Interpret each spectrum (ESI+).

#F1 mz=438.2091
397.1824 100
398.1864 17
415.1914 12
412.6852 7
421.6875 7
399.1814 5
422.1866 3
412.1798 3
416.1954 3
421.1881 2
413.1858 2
Tentative formulas, best first: C29H28NO3+, score 0.11. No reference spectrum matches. Eluted at 255 s.

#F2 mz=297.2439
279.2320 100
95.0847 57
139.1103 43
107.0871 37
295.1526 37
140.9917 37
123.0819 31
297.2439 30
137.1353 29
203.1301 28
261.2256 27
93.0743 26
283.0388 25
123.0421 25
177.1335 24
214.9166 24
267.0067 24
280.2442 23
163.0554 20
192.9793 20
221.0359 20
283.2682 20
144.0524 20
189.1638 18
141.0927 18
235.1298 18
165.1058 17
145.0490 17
Composition C18H33O3+; not identified further. Some main peaks are unassigned, so the spectrum may be mixed. Eluted at 258 s.

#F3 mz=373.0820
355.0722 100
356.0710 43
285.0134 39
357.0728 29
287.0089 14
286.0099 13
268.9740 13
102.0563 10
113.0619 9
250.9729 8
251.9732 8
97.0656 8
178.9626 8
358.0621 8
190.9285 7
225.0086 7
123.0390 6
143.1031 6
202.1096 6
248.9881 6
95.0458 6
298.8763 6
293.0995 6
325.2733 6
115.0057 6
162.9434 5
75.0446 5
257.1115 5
Likely siloxane background ion. This scan alone may not settle the call. Eluted at 261 s.

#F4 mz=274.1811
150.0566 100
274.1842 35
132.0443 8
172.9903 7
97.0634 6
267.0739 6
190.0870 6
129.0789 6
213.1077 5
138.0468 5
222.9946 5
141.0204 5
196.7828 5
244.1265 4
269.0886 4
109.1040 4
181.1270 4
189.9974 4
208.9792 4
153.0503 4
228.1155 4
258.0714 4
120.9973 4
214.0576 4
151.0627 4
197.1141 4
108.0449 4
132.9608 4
Best ion formula, uncertain: C17H24NO2+. Some main peaks are unassigned, so the spectrum may be mixed. Eluted at 265 s.

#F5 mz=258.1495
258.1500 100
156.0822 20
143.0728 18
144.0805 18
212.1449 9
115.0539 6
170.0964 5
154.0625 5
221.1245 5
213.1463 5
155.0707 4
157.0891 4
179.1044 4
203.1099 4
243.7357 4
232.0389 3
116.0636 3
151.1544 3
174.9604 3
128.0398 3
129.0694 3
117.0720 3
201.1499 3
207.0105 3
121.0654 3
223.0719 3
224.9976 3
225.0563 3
Ion C16H20NO2+, likely [M+H]+ of C16H19NO2; structure open. Eluted at 266 s.

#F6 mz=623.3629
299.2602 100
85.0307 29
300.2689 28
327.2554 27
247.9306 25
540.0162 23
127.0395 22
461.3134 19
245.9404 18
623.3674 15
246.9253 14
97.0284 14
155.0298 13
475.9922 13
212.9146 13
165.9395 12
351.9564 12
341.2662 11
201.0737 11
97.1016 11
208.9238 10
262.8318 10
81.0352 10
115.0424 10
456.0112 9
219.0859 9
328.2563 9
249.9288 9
Best ion formula, uncertain: C30H55O13+. This scan alone may not settle the call. Eluted at 266 s.

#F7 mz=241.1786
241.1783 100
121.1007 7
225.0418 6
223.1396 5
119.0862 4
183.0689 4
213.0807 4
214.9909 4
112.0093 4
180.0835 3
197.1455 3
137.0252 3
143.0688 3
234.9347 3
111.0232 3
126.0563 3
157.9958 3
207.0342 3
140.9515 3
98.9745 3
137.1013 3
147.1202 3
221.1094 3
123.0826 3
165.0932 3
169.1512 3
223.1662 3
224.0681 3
Best ion formula, uncertain: C12H26NaO3+. This scan alone may not settle the call. Eluted at 266 s.

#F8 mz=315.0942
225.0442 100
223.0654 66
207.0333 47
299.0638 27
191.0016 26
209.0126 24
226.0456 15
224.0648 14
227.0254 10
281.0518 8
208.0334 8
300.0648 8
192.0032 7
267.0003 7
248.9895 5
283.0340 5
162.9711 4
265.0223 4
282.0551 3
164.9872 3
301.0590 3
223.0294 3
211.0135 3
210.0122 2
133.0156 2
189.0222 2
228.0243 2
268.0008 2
Likely siloxane background ion. Eluted at 268 s.

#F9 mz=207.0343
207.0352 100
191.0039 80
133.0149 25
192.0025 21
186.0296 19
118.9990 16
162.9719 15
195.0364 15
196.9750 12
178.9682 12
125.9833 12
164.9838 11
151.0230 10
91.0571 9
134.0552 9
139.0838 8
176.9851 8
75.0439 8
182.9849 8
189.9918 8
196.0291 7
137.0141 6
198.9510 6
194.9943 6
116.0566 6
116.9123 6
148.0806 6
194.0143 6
Best ion formula, uncertain: C13H4FN2+. May be an in-source fragment. Eluted at 275 s.

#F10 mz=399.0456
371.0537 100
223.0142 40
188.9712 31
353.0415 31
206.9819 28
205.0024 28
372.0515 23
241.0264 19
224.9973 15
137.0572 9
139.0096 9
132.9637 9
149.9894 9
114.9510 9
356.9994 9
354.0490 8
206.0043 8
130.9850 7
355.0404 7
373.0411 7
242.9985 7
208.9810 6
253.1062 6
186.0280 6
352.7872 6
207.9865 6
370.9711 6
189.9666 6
Losses from the precursor: CH2O2 to 353.0415, C6H8O6 to 223.0142. Tentative formulas, best first: C19H15N2O4S2+, score 0.08. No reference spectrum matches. Eluted at 275 s.

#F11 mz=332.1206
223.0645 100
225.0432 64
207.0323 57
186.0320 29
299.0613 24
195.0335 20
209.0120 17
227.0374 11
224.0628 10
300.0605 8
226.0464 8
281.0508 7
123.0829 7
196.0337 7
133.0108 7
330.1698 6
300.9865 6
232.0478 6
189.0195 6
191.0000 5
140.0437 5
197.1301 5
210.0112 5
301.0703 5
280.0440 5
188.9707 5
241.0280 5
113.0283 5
Likely siloxane background ion. Eluted at 277 s.

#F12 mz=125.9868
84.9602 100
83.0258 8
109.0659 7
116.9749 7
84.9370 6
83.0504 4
Probably not a sample metabolite as such: calcium adduct ion, CaC3H4NO2+. Eluted at 279 s.

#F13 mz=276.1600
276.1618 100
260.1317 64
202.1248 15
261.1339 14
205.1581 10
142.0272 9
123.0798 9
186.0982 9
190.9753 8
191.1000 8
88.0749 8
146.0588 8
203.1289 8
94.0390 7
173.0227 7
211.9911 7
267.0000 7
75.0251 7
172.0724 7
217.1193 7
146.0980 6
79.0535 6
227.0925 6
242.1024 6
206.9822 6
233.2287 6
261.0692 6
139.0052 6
Best ion formula, uncertain: C16H22NO3+. Eluted at 282 s.

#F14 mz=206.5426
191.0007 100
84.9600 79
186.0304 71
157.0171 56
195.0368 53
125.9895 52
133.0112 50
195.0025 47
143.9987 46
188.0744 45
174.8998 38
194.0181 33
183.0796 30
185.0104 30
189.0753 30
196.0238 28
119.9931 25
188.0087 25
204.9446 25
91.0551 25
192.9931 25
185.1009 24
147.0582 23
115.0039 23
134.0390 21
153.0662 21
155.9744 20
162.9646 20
No formula scored well. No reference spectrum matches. Eluted at 287 s.

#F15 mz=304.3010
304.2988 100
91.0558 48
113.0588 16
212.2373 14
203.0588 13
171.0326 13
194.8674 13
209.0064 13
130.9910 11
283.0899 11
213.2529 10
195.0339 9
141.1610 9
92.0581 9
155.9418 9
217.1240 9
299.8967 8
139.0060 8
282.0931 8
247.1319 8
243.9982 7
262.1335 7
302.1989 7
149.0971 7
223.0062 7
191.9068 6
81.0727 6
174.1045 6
Best ion formula, uncertain: C21H38N+. Some main peaks are unassigned, so the spectrum may be mixed. Eluted at 287 s.

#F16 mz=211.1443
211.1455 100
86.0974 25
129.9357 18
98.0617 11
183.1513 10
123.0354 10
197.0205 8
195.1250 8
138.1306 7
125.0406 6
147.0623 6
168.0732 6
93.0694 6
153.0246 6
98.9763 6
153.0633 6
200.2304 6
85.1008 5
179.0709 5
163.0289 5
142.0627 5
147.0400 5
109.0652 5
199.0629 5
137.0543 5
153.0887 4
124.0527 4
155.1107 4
Best ion formula, uncertain: C11H19N2O2+. Eluted at 288 s.

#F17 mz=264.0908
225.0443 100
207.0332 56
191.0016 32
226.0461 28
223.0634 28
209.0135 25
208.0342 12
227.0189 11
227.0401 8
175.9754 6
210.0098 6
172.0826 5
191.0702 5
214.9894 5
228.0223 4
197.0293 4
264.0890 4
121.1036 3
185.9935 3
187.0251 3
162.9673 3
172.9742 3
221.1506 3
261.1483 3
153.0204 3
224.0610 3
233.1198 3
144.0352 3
Likely siloxane background ion. Eluted at 291 s.

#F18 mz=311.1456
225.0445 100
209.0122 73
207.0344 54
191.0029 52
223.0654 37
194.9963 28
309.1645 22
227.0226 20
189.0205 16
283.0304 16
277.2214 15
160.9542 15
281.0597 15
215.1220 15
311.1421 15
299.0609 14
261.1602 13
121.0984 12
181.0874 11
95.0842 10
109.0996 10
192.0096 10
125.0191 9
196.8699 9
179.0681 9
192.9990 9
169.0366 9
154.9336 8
Likely siloxane background ion. This scan alone may not settle the call. Eluted at 294 s.

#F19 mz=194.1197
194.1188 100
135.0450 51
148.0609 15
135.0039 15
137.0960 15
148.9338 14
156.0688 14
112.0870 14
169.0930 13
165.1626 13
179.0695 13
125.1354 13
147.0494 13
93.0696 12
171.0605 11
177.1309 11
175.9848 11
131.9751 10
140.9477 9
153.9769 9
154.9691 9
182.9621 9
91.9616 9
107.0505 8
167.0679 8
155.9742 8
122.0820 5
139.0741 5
Losses from the precursor: C3H9N to 135.0450. No formula scored well. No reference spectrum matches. Eluted at 296 s.

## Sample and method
Species: Eggerthella lenta
Acquired on: maXis
Study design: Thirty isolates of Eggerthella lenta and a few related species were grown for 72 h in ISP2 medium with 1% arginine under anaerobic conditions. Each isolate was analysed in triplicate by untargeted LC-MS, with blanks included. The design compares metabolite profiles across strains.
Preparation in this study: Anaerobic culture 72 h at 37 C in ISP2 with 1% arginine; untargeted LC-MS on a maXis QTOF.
Setting: anaerobic, 37 C
Strain: AB8n2
Method: maXis
Medium: ISP2 with 1% arginine
Time: 72 h
Dataset: UCSF E lenta cultures of 30 isolates
Tags: culture
MassIVE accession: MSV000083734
